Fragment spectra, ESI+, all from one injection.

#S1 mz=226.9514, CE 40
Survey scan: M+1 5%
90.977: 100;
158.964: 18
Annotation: Probably not a sample metabolite as such: salt cluster ion, C3HO4F3Na3+. This scan alone may not settle the call. Confidence 0.95. tR 9.6 min.

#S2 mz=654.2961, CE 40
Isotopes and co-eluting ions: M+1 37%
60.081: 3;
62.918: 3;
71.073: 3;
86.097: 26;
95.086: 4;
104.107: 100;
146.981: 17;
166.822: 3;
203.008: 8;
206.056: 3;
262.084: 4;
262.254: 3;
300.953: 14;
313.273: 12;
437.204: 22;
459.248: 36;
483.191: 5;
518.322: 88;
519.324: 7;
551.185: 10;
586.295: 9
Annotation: Small ions: 104.107 C5H14NO+, 86.097 C5H12N+. Commonly read as 104.107 (choline), 86.097 (leucine or isoleucine immonium), though other structures fit. tR 9.6 min.

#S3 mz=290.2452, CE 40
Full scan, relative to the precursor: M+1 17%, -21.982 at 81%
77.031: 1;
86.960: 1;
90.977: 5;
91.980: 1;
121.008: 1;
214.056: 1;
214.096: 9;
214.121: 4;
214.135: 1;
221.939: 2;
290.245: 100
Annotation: Tentative composition C17H33NNaO+. This ion alone may not settle the call. tR 9.6 min.

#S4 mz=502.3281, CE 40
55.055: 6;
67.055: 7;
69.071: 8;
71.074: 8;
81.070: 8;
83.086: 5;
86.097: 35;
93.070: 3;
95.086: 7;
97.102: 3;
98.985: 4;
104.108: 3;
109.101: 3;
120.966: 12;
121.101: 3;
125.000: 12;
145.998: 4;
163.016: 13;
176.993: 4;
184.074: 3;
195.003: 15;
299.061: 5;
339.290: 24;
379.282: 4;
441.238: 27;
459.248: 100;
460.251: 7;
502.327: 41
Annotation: Tentative composition C26H49NO6P+. This scan alone may not settle the call. The spectrum may be mixed. tR 9.6 min.

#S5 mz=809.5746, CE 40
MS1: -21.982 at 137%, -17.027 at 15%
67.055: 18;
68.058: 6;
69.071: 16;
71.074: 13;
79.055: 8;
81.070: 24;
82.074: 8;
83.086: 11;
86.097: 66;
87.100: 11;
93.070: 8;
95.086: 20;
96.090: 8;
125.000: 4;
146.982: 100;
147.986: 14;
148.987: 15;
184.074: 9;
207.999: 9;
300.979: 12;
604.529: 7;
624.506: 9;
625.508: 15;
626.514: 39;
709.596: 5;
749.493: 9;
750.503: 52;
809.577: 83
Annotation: Neutral losses: C3H9N to 750.503. Small ions: 95.086 C7H11+, 93.070 C7H9+, 86.097 C5H12N+, 83.086 C6H11+, 81.070 C6H9+, 79.055 C6H7+, 69.071 C5H9+, 67.055 C5H7+. tR 9.6 min.

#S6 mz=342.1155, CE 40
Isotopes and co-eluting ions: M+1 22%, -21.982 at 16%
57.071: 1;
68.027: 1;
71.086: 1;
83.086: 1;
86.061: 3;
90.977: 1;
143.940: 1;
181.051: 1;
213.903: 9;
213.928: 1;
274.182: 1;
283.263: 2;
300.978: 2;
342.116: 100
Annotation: Small ions: 86.061 C4H8NO+, 83.086 C6H11+, 71.086 C5H11+, 57.071 C4H9+. tR 9.6 min.

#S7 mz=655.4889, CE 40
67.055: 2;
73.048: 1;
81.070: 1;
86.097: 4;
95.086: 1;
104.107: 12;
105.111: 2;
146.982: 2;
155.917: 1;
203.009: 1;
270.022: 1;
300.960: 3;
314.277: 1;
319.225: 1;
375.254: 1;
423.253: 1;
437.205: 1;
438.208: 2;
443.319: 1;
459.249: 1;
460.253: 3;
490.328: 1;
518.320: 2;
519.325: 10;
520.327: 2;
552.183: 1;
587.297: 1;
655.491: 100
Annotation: Small ions: 104.107 C5H14NO+, 95.086 C7H11+, 86.097 C5H12N+, 81.070 C6H9+, 67.055 C5H7+. Commonly read as 104.107 (choline), 86.097 (leucine or isoleucine immonium), though other structures fit. The spectrum may be mixed. tR 9.6 min.

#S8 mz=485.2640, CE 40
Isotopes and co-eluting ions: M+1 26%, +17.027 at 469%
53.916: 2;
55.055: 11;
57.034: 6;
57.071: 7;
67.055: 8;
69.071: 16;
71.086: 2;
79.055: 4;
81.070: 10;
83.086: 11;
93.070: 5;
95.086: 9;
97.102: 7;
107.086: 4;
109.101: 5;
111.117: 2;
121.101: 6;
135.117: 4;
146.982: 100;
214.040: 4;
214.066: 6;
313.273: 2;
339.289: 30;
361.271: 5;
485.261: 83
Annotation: Small ions: 121.101 C9H13+, 109.101 C8H13+, 97.102 C7H13+, 95.086 C7H11+, 93.070 C7H9+, 83.086 C6H11+, 81.070 C6H9+, 69.071 C5H9+, 67.055 C5H7+, 57.071 C4H9+, 57.034 C3H5O+, 55.055 C4H7+. Formula candidates: C23H43NaO7P+ (92% of fragment height). tR 9.6 min.

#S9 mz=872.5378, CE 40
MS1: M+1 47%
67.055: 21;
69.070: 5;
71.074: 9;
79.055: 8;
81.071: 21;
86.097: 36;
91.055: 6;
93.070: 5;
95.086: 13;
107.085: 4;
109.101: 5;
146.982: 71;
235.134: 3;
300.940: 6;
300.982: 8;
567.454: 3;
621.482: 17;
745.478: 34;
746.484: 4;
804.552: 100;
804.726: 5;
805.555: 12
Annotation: Small ions: 109.101 C8H13+, 95.086 C7H11+, 91.055 C7H7+, 86.097 C5H12N+, 81.071 C6H9+, 79.055 C6H7+, 69.070 C5H9+, 67.055 C5H7+. Commonly read as 86.097 (leucine or isoleucine immonium), though other structures fit. tR 9.6 min.

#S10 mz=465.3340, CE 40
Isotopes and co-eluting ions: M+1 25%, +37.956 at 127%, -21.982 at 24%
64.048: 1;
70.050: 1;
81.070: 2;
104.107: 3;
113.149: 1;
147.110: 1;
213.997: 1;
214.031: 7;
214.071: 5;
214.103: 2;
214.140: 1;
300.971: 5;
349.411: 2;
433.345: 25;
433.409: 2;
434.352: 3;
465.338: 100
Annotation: Ion formula C29H46NaO3+; adduct and structure open. This ion alone may not settle the call. tR 9.6 min.

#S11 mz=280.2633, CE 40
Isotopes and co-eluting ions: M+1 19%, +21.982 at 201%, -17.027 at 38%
55.055: 22 <C4H7+>;
57.071: 9 <C4H9+>;
67.055: 19 <C5H7+>;
69.071: 33 <C5H9+>;
81.070: 31 <C6H9+>;
83.086: 24 <C6H11+>;
93.070: 9 <C7H9+>;
95.086: 36 <C7H11+>;
97.102: 15 <C7H13+>;
100.076: 7 <C5H10NO+>;
107.086: 9 <C8H11+>;
109.102: 24 <C8H13+>;
111.081: 6 <C7H11O+>;
114.092: 8 <C6H12NO+>;
119.086: 7 <C9H11+>;
121.101: 8 <C9H13+>;
123.117: 14 <C9H15+>;
128.107: 7 <C7H14NO+>;
133.101: 9 <C10H13+>;
135.117: 9 <C10H15+>;
147.117: 6 <C11H15+>;
149.133: 8 <C11H17+>;
161.133: 8;
163.148: 6 <C12H19+>;
165.164: 6 <C12H21+>;
245.227: 30 <C18H29+ (H2O + NH3 lost)>;
263.237: 57 <C18H31O+ (NH3 lost)>;
280.264: 100 <C18H34NO+ precursor>
Annotation: Tentatively the lipid FA 18:2 amide (C18H33NO, [M+H]+). Confidence 0.51. tR 9.6 min.

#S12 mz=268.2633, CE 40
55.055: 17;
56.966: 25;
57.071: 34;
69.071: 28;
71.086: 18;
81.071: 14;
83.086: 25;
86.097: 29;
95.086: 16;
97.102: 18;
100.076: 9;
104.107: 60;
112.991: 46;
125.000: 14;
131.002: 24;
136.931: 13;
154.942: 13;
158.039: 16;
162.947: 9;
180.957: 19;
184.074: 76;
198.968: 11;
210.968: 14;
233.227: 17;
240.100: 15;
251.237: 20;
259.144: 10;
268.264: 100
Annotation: Small ions: 104.107 C5H14NO+, 100.076 C5H10NO+, 97.102 C7H13+, 95.086 C7H11+, 86.097 C5H12N+, 83.086 C6H11+, 81.071 C6H9+, 71.086 C5H11+, 69.071 C5H9+, 57.071 C4H9+, 55.055 C4H7+. Commonly read as 104.107 (choline), though other structures fit. The spectrum may be mixed. tR 9.6 min.

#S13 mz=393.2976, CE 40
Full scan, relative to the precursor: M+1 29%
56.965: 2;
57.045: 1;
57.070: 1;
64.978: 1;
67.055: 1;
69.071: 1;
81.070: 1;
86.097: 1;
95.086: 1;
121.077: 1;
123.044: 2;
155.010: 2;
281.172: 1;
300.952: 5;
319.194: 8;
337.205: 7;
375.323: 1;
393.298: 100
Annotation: Small ions: 121.077 C7H9N2+, 95.086 C7H11+, 86.097 C5H12N+, 81.070 C6H9+, 69.071 C5H9+, 67.055 C5H7+, 57.070 C4H9+, 57.045 C2H5N2+. tR 9.6 min.

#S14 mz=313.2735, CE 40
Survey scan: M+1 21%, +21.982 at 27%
55.055: 3 <C4H7+>;
57.034: 8 <C3H5O+>;
57.071: 27 <C4H9+>;
67.055: 4 <C5H7+>;
69.071: 5 <C5H9+>;
71.086: 17 <C5H11+>;
73.047: 2;
81.070: 6 <C6H9+>;
83.086: 5 <C6H11+>;
85.102: 11 <C6H13+>;
89.060: 1;
95.086: 10 <C7H11+>;
97.102: 3 <C7H13+>;
103.075: 1 <C5H11O2+>;
109.102: 5 <C8H13+>;
123.117: 2 <C9H15+>;
216.801: 3;
216.828: 2;
239.236: 3;
257.247: 2 <C16H33O2+ (C3H4O lost)>;
266.999: 3;
281.048: 2;
283.030: 4;
297.045: 1;
299.062: 18;
300.062: 3;
300.969: 1;
313.273: 100 <C19H37O3+ precursor>
Annotation: Likely the lipid MG 16:0 (C19H38O4, [M+H-H2O]+). Confidence 0.74. tR 9.6 min.

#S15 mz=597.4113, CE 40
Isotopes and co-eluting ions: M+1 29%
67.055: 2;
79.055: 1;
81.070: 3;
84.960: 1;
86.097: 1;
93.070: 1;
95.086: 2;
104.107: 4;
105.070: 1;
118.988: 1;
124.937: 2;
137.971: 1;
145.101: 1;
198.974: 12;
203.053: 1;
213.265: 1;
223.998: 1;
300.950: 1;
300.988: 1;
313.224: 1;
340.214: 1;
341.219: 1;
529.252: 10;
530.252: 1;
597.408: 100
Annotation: Small ions: 145.101 C11H13+, 105.070 C8H9+, 104.107 C5H14NO+, 95.086 C7H11+, 93.070 C7H9+, 86.097 C5H12N+, 81.070 C6H9+, 79.055 C6H7+, 67.055 C5H7+. Commonly read as 104.107 (choline), though other structures fit. tR 9.6 min.

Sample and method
Source: Triticum aestivum
Instrument: Thermo Q Exactive HF-X Orbitrap
Extract: 80% methanol
Material: grain
Method: positive polarity, C18
Strain: Zhoumai 22
Sample metadata: chromatography: Reversed phase; Thermo Hypersil GOLD C18 (100 x 2.1mm, 1.9um); cultivar: ZM22
Title: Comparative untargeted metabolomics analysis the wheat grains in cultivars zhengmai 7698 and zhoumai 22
